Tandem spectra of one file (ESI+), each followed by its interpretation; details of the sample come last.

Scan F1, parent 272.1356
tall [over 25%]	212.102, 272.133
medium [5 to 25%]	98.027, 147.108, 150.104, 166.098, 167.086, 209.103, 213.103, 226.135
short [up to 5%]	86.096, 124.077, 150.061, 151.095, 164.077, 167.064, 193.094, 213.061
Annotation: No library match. Formula: undetermined. tR 1.6 min.

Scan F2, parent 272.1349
tall [over 25%]	166.097 [C8H12N3O+ (loss of C2H6N2O3)], 212.103 [C9H14N3O3+ (loss of CH4N2O)], 229.129 [C9H17N4O3+ (loss of HNCO)], 272.134 [C10H18N5O4+ (precursor)]
medium [5 to 25%]	140.116, 186.128, 226.126, 230.128, 255.110
short [up to 5%]	86.095 [C5H12N+ (loss of C5H6N4O4)], 110.033, 124.048, 128.085, 131.057, 142.087 [C7H12NO2+ (loss of C3H6N4O2)], 180.030, 184.104, 213.100
Annotation: Ion formula probably C10H18N5O4+. tR 1.6 min.

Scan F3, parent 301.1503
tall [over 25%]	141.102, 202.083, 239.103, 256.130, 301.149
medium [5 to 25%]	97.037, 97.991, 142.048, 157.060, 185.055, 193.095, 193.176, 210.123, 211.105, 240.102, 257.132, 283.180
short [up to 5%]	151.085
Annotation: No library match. Formula: undetermined. Small ions: 157.060 C6H9N2O3+, 141.102 C7H13N2O+. tR 1.7 min.

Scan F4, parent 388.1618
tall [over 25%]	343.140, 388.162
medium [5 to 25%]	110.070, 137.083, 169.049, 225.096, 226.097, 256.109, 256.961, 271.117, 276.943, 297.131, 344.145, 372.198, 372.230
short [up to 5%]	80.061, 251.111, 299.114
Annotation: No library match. Tentative formulas, best first: C18H22N5O5+ 0.36. Neutral losses: CH3NO to 343.140. Small ions: 110.070 C5H8N3+. Commonly read as 110.070 (histidine immonium), though other structures fit. tR 1.7 min.

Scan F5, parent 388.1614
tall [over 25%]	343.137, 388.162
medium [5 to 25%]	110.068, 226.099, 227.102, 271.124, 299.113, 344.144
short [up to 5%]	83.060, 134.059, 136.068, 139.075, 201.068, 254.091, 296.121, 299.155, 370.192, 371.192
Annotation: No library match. Formula: undetermined. Small ions: 83.060 C4H7N2+. tR 1.8 min.

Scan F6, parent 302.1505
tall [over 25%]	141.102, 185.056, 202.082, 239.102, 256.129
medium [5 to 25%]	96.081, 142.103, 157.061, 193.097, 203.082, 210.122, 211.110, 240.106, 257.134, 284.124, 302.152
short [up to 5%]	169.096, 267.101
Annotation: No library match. Formula: undetermined. Small ions: 141.102 C7H13N2O+, 96.081 C6H10N+. tR 1.8 min.

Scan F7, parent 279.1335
tall [over 25%]	116.070 [C5H10NO2+ (loss of C9H9NO2)], 136.075 [C8H10NO+ (loss of C6H9NO3)], 279.132 [C14H19N2O4+ (precursor)]
medium [5 to 25%]	117.076, 119.049 [C8H7O+ (loss of C6H12N2O3)], 137.078, 176.071
short [up to 5%]	106.046, 108.082, 120.077, 176.038, 191.020, 198.041, 214.111, 215.019, 216.105, 234.012, 260.154
Annotation: Tentatively tyrosyl-proline, NC(Cc1ccc(O)cc1)C(=O)N1CCCC1C(=O)O or a related isomer (C14H18N2O4, [M+H]+). Class: Carboxylic acids and derivatives. This scan alone may not settle the call. tR 1.8 min.
Possible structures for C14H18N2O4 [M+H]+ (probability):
- tyrosyl-proline, NC(Cc1ccc(O)cc1)C(=O)N1CCCC1C(=O)O (17%)
- other (83%)

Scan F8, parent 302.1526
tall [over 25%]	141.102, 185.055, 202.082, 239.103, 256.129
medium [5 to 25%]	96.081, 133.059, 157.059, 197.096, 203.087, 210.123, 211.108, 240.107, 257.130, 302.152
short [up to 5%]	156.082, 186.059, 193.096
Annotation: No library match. Formula: undetermined. Small ions: 141.102 C7H13N2O+, 96.081 C6H10N+. tR 1.8 min.

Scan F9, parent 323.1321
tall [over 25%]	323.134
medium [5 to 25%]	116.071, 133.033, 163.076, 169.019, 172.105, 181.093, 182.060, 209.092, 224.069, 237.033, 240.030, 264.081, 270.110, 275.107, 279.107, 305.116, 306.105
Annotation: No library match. Formula: undetermined. Neutral losses: NH3 to 306.105. Small ions: 116.071 C5H10NO2+. tR 1.8 min.

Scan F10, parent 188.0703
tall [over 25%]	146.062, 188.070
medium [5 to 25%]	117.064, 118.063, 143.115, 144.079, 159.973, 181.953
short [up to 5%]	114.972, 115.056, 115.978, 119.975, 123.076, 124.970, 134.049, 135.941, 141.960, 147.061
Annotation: Composition C11H10NO2+; not identified further. tR 1.8 min.

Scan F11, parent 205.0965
tall [over 25%]	188.071 [C11H10NO2+ (loss of NH3)]
medium [5 to 25%]	118.063, 144.080 [C10H10N+ (loss of CH3NO2)], 146.060 [C9H8NO+ (loss of C2H5NO)], 159.092, 205.096 [C11H13N2O2+ (precursor)]
short [up to 5%]	115.056, 117.068, 123.106, 130.066, 132.081 [C9H10N+ (loss of C2H3NO2)], 142.069, 143.070, 168.056, 169.085, 169.126, 170.064, 189.073
Annotation: Likely Tryptophan, NC(Cc1c[nH]c2ccccc12)C(=O)O (C11H12N2O2, [M+H]+). This scan alone may not settle the call. tR 1.8 min.
Possible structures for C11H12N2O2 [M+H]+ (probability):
- Tryptophan, NC(Cc1c[nH]c2ccccc12)C(=O)O (86%)
- other (14%)

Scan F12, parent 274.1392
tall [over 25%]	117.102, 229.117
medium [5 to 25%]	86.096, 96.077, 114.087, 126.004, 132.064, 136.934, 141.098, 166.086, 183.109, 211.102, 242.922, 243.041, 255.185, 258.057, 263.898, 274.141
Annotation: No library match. Tentative formulas, best first: C11H20N3O5+ 0.11. Neutral losses: CH3NO to 229.117. Small ions: 166.086 C9H12NO2+, 132.064 C5H10NO3+, 117.102 C5H13N2O+, 86.096 C5H12N+. tR 1.9 min.

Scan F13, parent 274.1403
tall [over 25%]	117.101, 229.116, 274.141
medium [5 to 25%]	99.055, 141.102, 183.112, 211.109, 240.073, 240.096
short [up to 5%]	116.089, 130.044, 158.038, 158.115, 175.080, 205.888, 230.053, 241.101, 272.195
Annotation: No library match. Formula: undetermined. Small ions: 141.102 C7H13N2O+, 117.101 C5H13N2O+, 99.055 C4H7N2O+. tR 1.9 min.

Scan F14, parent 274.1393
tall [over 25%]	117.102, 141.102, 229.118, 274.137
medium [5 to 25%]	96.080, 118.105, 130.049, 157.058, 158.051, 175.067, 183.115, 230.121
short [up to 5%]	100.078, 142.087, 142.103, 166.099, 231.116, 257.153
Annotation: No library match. Tentative formulas, best first: C11H20N3O5+ 0.81. The first would be C11H19N3O5 as [M+H]+. If C11H20N3O5+: fragments: 229.118 C10H17N2O4+, 141.102 C7H13N2O+, 130.049 C5H8NO3+, 117.102 C5H13N2O+, 96.080 C6H10N+. tR 1.9 min.

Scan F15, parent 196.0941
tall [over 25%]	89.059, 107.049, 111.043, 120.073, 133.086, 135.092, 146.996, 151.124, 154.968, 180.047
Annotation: Composition C8H15NNaO3+; not identified further. Another ion of the same compound would help confirm this. tR 1.9 min.

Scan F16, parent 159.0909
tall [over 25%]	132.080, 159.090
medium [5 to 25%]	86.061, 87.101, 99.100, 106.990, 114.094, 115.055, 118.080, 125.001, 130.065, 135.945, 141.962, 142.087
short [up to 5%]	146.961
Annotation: Ion formula probably C10H11N2+. This scan alone may not settle the call. tR 1.9 min.

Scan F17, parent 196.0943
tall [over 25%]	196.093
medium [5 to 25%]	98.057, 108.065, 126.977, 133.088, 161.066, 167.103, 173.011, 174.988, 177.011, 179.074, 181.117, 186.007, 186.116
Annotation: Ion formula probably C8H15NNaO3+. Another ion of the same compound would help confirm this. tR 1.9 min.

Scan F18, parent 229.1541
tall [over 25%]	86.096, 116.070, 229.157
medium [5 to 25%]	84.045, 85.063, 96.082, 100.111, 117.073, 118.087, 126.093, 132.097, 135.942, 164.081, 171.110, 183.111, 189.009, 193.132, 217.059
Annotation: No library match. Tentative formulas, best first: C11H21N2O3+ 0.25. Neutral losses: C2H6O to 183.111. Small ions: 116.070 C5H10NO2+, 86.096 C5H12N+, 84.045 C4H6NO+. Commonly read as 86.096 (leucine or isoleucine immonium), though other structures fit. tR 1.9 min.

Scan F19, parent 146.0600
tall [over 25%]	118.064 [C8H8N+ (loss of CO)], 146.060 [C9H8NO+ (precursor)]
medium [5 to 25%]	91.053 [C7H7+ (loss of C2HNO)], 117.057, 122.020
short [up to 5%]	87.042, 116.963, 121.964, 144.078
Annotation: Composition C9H8NO+; not identified further. This scan alone may not settle the call. tR 1.9 min.

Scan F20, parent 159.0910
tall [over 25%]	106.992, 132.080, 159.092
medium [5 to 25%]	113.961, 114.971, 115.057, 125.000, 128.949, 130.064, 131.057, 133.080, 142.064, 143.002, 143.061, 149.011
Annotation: Ion formula probably C10H11N2+. This scan alone may not settle the call. tR 1.9 min.

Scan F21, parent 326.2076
tall [over 25%]	116.071, 209.091 [C10H13N2O3+ (loss of C6H15NO)], 213.124 [C13H15N3+•], 326.208 [C16H28N3O4+ (precursor)]
medium [5 to 25%]	89.058, 117.058, 122.026, 147.052, 166.063, 181.098, 183.092, 183.132, 204.089, 211.147, 214.125, 215.155, 220.066, 324.187
Annotation: Ion formula probably C16H28N3O4+. tR 2.0 min.
Possible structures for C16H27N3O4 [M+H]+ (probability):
- Ile-Pro-Pro, CCC(C)C(N)C(=O)N1CCCC1C(=O)N1CCCC1C(=O)O (39%)
- Leu-Pro-Pro, CC(C)CC(N)C(=O)N1CCCC1C(=O)N1CCCC1C(=O)O (9%)
- other (52%)

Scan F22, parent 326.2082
tall [over 25%]	84.044 [C4H6NO+], 116.070 [C5H10NO2+], 181.096 [C9H13N2O2+ (loss of C7H15NO2)], 211.141, 213.123 [C10H17N2O3+ (loss of C6H11NO)], 326.205 [C16H28N3O4+ (precursor)]
medium [5 to 25%]	86.097, 121.068, 165.050, 178.034, 183.146, 209.092 [C10H13N2O3+ (loss of C6H15NO)], 235.145, 241.065, 297.090, 299.074, 308.157, 324.146
Annotation: Ion formula probably C16H28N3O4+. tR 2.0 min.
Possible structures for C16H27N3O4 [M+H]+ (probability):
- Ile-Pro-Pro, CCC(C)C(N)C(=O)N1CCCC1C(=O)N1CCCC1C(=O)O (39%)
- Leu-Pro-Pro, CC(C)CC(N)C(=O)N1CCCC1C(=O)N1CCCC1C(=O)O (17%)
- other (44%)

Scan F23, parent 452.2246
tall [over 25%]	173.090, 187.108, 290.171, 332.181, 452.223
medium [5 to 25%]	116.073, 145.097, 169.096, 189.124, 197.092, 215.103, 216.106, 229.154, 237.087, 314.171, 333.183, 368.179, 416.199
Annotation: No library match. Formula: undetermined. Neutral losses: C6H10O5 to 290.171. Small ions: 145.097 C6H13N2O2+. tR 2.0 min.

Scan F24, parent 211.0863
tall [over 25%]	168.067 [C11H8N2+•], 211.086 [C13H11N2O+ (precursor)]
medium [5 to 25%]	183.094, 196.064
short [up to 5%]	98.095, 114.050, 135.089, 136.063, 138.088, 141.096, 150.096, 165.045, 166.116, 169.071, 176.107, 189.099, 194.119, 195.103
Annotation: Likely formula C13H10N2O ([M+H]+, ion C13H11N2O+). This scan alone may not settle the call. tR 2.0 min.
Possible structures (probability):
- Pyocyanin, C[n+]1c2ccccc2nc2c([O-])cccc21 as [M+H]+ (39%)
- C[n+]1c2ccccc2nc2cc(O)ccc21 as [M]+ (3%)
- other (58%)

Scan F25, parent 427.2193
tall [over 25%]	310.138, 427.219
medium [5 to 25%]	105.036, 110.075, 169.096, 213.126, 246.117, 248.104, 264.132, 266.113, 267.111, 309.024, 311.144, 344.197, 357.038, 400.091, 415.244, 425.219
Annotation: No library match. Formula: undetermined. Small ions: 169.096 C8H13N2O2+. tR 2.0 min.

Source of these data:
Sample origin: Homo sapiens
Mass spectrometer: maXis impact HD
Preparation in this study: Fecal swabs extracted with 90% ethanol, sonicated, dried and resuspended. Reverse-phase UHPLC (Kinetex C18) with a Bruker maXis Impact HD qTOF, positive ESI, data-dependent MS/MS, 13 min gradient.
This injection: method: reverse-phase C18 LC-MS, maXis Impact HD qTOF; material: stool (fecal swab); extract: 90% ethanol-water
Data set: American Gut Phase 1 - Metabolomics
Accession: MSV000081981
